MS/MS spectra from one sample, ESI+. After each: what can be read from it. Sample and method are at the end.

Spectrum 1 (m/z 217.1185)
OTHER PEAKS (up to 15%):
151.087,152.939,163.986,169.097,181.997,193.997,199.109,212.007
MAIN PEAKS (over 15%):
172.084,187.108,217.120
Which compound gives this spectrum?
Mass differences fit H2O to 199.109, CH2O to 187.108. Formula candidates: C9H17N2O4+ 0.75. The first would be C9H16N2O4 as [M+H]+. If C9H17N2O4+: assigned ions: 199.109 C9H15N2O3+, 187.108 C8H15N2O3+, 169.097 C8H13N2O2+, 151.087 C8H11N2O+. Retention 49 s.

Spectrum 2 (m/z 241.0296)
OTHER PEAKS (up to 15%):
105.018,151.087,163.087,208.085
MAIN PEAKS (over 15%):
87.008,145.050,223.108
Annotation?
Small ions: 87.008 C3H3O3+. Formula candidates: C7H14O5PS+ 0.08. Retention 54 s.

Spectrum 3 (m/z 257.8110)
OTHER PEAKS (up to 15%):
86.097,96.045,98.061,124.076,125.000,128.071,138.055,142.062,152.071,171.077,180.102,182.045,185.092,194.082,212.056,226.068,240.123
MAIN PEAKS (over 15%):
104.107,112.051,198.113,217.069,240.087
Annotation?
No confident match or formula. Retention 54 s.

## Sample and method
Source given for the study: environmental samples
Instrument: Q Exactive
Material: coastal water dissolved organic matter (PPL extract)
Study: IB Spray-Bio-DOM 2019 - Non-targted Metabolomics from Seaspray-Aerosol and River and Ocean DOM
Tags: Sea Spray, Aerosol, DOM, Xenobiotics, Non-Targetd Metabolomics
